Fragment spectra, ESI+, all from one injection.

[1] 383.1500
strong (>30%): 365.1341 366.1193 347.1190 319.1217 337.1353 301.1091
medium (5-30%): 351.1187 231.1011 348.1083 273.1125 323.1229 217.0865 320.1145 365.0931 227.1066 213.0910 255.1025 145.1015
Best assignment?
Fragments with one fitting formula: 145.1015 C11H13+. Retention 163 s.

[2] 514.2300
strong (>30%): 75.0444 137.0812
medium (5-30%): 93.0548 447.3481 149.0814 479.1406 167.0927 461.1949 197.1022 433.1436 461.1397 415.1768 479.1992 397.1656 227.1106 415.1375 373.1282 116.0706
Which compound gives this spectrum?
Fragments with one fitting formula: 167.0927 C7H11N4O+, 149.0814 C6H13O4+, 137.0812 C5H13O4+, 116.0706 C5H10NO2+, 93.0548 C3H9O3+, 75.0444 C3H7O2+. Retention 288 s.

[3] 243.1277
strong (>30%): 243.1279 [C10H19N4OS+ (precursor)]
medium (5-30%): 198.0697 [C8H12N3OS+] 156.0591 [C6H10N3S+] 86.0061 [C3H4NS+]
weak (<5%): 140.0708 110.0714 [C5H8N3+] 156.0959 199.1084 201.1228 168.0661 225.1237 200.0846 [C8H14N3OS+] 95.0855 [C7H11+] 141.1020 [C7H13N2O+] 225.1600 155.0922 [C6H11N4O+] 126.0547 116.0701
Best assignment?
Ion formula probably C10H19N4OS+. Retention 71 s.

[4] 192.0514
strong (>30%): 119.9938 [C3H6NS2+] 192.0513 [C7H14NOS2+ (precursor)]
medium (5-30%): 119.0493 88.0217 [C3H6NS+] 160.0872
weak (<5%): 174.9528
What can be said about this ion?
Ion C7H14NOS2+, likely [M+H]+ of C7H13NOS2; structure open. A better scan would help confirm this. Retention 95 s.

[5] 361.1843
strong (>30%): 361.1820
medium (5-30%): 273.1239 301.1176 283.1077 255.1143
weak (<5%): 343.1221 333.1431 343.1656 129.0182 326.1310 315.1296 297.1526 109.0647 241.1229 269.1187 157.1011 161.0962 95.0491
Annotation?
Ion formula C15H30NaO8+; adduct and structure open. This ion alone may not settle the call. Retention 265 s.

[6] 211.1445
strong (>30%): 211.1448 [C11H19N2O2+ (precursor)]
medium (5-30%): 152.0709 [C8H10NO2+] 149.0600
weak (<5%): 105.0336 [C7H5O+] 126.0916 [C7H12NO+] 137.0602 [C8H9O2+] 165.0910 [C10H13O2+] 151.0756 [C9H11O2+] 123.0807 [C8H11O+] 193.0983 109.0649 [C7H9O+] 105.0699 [C8H9+] 124.0758 [C7H10NO+] 95.0858 [C7H11+] 107.0856 [C8H11+] 147.0806 [C10H11O+] 151.1120 [C10H15O+] 91.0544 [C7H7+]
What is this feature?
Ion formula probably C11H19N2O2+. Retention 77 s.

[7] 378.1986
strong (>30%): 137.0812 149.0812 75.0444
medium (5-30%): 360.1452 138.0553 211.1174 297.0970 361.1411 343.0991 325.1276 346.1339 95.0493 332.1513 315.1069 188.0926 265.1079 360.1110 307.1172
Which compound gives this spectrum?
Fragments with one fitting formula: 149.0812 C6H13O4+, 138.0553 C7H8NO2+, 137.0812 C5H13O4+, 95.0493 C6H7O+, 75.0444 C3H7O2+. Retention 215 s.

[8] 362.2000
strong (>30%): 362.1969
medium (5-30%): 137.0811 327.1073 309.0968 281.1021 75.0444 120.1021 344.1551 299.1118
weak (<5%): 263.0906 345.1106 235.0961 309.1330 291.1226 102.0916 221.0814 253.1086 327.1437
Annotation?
Fragments with one fitting formula: 137.0811 C5H13O4+, 120.1021 C5H14NO2+, 102.0916 C5H12NO+, 75.0444 C3H7O2+. Retention 190 s.

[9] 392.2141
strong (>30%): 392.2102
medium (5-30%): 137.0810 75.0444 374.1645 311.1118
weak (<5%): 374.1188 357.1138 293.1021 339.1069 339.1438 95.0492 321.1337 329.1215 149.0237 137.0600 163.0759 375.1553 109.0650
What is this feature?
Fragments with one fitting formula: 137.0810 C5H13O4+, 137.0600 C8H9O2+, 109.0650 C7H9O+, 95.0492 C6H7O+, 75.0444 C3H7O2+. Retention 210 s.

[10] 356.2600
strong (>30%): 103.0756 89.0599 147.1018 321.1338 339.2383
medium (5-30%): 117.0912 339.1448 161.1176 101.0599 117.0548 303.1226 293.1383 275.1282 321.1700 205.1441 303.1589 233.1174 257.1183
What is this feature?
Fragments with one fitting formula: 147.1018 C7H15O3+, 117.0912 C6H13O2+, 117.0548 C5H9O3+, 103.0756 C5H11O2+, 101.0599 C5H9O2+, 89.0599 C4H9O2+. Often a marker: 89.0599 (polyethylene glycol unit); isomers are possible. Retention 306 s.

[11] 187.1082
strong (>30%): 114.0552 [C5H8NO2+] 187.1086 [C8H15N2O3+ (precursor)]
medium (5-30%): 88.0218
weak (<5%): 143.0818 [C6H11N2O2+] 163.9407 159.1134 [C7H15N2O2+] 111.0442 81.0703 123.9457 181.9517 145.0970 128.9511 83.0858 95.0856 99.0442 90.9479 86.0602 127.0393
What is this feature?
Ion C8H15N2O3+, likely [M+H]+ of C8H14N2O3; structure open. Retention 97 s.

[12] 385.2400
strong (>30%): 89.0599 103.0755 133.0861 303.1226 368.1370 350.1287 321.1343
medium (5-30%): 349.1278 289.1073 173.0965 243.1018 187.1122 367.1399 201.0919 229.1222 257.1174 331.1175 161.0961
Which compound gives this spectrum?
Fragments with one fitting formula: 133.0861 C6H13O3+, 103.0755 C5H11O2+, 89.0599 C4H9O2+. Often a marker: 133.0861 (polyethylene glycol unit), 89.0599 (polyethylene glycol unit); isomers are possible. Retention 254 s.

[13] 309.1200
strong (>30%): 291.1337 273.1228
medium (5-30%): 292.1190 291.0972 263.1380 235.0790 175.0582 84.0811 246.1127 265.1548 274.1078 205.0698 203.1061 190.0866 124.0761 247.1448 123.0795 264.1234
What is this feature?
Fragments with one fitting formula: 124.0761 C7H10NO+, 84.0811 C5H10N+. Often a marker: 84.0811 (lysine or pipecolate immonium); isomers are possible. Retention 169 s.

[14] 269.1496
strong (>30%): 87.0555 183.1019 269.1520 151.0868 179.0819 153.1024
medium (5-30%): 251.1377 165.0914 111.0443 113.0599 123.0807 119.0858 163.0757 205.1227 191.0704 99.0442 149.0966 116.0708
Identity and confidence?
Candidate ion formulas, none certain: C13H21N2O4+ (91% of fragment height). Top candidate: [M+H]+ of C13H20N2O4. If C13H21N2O4+: fragment formulas: 191.0704 C11H11O3+, 183.1019 C10H15O3+, 179.0819 C9H11N2O2+, 165.0914 C10H13O2+, 163.0757 C10H11O2+, 153.1024 C8H13N2O+, 151.0868 C8H11N2O+, 149.0966 C10H13O+, 123.0807 C8H11O+, 119.0858 C9H11+, 116.0708 C5H10NO2+, 113.0599 C6H9O2+, 111.0443 C6H7O2+, 99.0442 C5H7O2+, 87.0555 C3H7N2O+. Retention 279 s.

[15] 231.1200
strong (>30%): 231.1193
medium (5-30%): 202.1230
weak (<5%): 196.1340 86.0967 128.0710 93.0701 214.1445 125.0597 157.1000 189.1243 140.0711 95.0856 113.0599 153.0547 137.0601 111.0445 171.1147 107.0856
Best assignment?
Fragments with one fitting formula: 107.0856 C8H11+, 95.0856 C7H11+, 93.0701 C7H9+, 86.0967 C5H12N+. Often a marker: 86.0967 (leucine or isoleucine immonium); isomers are possible. Retention 155 s.

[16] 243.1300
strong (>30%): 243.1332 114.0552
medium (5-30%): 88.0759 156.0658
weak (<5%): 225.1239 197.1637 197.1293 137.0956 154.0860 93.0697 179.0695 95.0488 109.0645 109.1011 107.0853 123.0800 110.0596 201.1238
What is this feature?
Fragments with one fitting formula: 88.0759 C4H10NO+. Retention 112 s.

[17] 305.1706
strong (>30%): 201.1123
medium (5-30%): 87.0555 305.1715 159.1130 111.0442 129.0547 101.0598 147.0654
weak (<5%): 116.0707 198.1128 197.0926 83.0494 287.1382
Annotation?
Losses from the precursor: C6H10O4 to 159.1130. Fragments with one fitting formula: 159.1130 C7H15N2O2+, 147.0654 C6H11O4+, 129.0547 C6H9O3+, 111.0442 C6H7O2+, 101.0598 C5H9O2+, 87.0555 C3H7N2O+. Candidate ion formulas, none certain: C13H25N2O6+ (85% of fragment height). Retention 229 s.

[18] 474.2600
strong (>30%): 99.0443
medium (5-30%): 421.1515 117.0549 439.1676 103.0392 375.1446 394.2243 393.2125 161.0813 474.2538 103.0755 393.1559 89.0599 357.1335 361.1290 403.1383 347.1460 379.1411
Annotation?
Fragments with one fitting formula: 161.0813 C7H13O4+, 117.0549 C5H9O3+, 103.0755 C5H11O2+, 103.0392 C4H7O3+, 99.0443 C5H7O2+, 89.0599 C4H9O2+. Candidate ion formulas, none certain: C25H36N3O6+ (50% of fragment height). Retention 257 s.

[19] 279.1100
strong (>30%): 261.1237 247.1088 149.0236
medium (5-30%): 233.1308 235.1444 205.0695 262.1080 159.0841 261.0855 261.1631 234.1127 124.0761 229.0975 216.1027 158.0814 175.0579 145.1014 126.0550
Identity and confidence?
Fragments with one fitting formula: 158.0814 C7H12NO3+, 145.1014 C11H13+, 126.0550 C6H8NO2+, 124.0761 C7H10NO+. Retention 147 s.

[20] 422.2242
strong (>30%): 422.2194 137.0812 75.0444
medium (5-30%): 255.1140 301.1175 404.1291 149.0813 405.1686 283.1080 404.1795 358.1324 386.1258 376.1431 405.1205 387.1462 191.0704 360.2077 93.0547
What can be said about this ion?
Fragments with one fitting formula: 149.0813 C6H13O4+, 137.0812 C5H13O4+, 93.0547 C3H9O3+, 75.0444 C3H7O2+. Retention 228 s.

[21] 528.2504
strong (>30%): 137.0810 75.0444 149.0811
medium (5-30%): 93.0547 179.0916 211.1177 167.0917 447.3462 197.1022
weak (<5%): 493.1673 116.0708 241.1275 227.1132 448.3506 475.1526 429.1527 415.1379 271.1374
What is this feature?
Fragments with one fitting formula: 167.0917 C6H15O5+, 149.0811 C6H13O4+, 137.0810 C5H13O4+, 93.0547 C3H9O3+, 75.0444 C3H7O2+. Retention 287 s.

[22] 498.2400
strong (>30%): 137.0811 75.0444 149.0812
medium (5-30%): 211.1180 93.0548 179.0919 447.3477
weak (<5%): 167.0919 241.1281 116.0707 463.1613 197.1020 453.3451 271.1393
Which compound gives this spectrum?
Fragments with one fitting formula: 149.0812 C6H13O4+, 137.0811 C5H13O4+, 93.0548 C3H9O3+, 75.0444 C3H7O2+. Retention 273 s.

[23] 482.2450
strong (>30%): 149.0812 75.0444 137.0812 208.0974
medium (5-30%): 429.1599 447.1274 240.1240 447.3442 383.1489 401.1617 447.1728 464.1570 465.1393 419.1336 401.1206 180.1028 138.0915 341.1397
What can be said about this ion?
Fragments with one fitting formula: 149.0812 C6H13O4+, 138.0915 C8H12NO+, 137.0812 C5H13O4+, 75.0444 C3H7O2+. Retention 261 s.

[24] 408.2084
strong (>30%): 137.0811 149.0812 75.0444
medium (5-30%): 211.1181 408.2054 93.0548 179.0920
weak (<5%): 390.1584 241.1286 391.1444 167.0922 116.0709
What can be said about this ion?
Fragments with one fitting formula: 149.0812 C6H13O4+, 137.0811 C5H13O4+, 93.0548 C3H9O3+, 75.0444 C3H7O2+. Retention 229 s.

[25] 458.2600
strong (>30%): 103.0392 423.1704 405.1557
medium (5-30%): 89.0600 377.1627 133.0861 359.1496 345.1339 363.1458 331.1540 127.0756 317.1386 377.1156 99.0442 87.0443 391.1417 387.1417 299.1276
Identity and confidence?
Ion formula C19H40NO11+; adduct and structure open. A better scan would help confirm this. Some main peaks are unassigned, so the spectrum may be mixed. Retention 298 s.

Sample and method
Source given for the study: environmental samples
Mass spectrometer: Q Exactive
Preparation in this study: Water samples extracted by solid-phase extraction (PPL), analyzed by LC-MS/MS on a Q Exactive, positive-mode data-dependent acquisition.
Setting: coral reef, Moorea
Extract: solid-phase extraction (PPL)
Material: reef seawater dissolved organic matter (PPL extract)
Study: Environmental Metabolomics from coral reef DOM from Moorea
